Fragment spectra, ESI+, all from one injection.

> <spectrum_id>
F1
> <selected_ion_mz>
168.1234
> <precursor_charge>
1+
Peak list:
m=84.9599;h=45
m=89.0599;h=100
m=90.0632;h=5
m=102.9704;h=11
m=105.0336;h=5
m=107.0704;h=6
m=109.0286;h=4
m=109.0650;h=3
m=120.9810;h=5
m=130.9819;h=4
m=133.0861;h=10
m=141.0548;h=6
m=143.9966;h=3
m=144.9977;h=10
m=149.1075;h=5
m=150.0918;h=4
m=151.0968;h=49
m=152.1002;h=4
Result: [M+NH4]+ of C6H14O4, probably Triethylene glycol, OCCOCCOCCO. Class: Organooxygen compounds. Eluted at 27 s.
Chance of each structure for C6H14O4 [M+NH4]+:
Triethylene glycol, OCCOCCOCCO, p=0.79
none of these, p=0.21
Assigned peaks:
89.0599 = C4H9O2+ (*CCOCCO)
107.0704 = C4H11O3+ (*OCCOCCO)
133.0861 = C6H13O3+ (loss of H2O + NH3)
151.0968 = C6H15O4+ (loss of NH3)

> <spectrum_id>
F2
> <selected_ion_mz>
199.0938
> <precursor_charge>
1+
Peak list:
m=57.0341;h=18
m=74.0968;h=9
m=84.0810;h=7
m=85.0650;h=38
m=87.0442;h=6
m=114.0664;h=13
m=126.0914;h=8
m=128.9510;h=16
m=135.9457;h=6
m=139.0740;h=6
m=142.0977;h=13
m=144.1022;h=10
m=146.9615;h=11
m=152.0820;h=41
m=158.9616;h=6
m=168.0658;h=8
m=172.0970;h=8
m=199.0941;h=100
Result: By mass alone: 87.0442 C4H7O2+, 57.0341 C3H5O+. Formula: undetermined. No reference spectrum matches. Eluted at 28 s.

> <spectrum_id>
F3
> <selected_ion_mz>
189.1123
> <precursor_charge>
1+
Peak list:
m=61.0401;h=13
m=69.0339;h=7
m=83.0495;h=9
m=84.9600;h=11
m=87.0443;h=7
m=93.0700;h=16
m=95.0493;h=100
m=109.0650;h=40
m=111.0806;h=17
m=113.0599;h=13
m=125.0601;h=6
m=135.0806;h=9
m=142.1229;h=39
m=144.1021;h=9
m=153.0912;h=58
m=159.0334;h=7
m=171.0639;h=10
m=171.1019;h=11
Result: Ion C9H17O4+, likely [M+H]+ of C9H16O4; structure open. Eluted at 28 s.
Assigned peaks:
69.0339 = C4H5O+
83.0495 = C5H7O+
87.0443 = C4H7O2+
93.0700 = C7H9+ (loss of C2H8O4)
95.0493 = C6H7O+ (loss of C3H10O3)
109.0650 = C7H9O+ (loss of C2H8O3)
111.0806 = C7H11O+ (loss of C2H6O3)
113.0599 = C6H9O2+ (loss of C3H8O2)
125.0601 = C7H9O2+ (loss of C2H8O2)
135.0806 = C9H11O+ (loss of 3 H2O)
153.0912 = C9H13O2+ (loss of 2 H2O)
171.1019 = C9H15O3+ (loss of H2O)

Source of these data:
Organism: Homo sapiens
Mass spectrometer: Q Exactive
Study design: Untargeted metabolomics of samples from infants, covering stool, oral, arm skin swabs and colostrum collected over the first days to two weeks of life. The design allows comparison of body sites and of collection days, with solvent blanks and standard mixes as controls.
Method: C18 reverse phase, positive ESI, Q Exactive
Extract: ethanol-water (9:1)
Material: feces
Time: day 1
Keywords: SEED, untargeted metabolomics, fecal
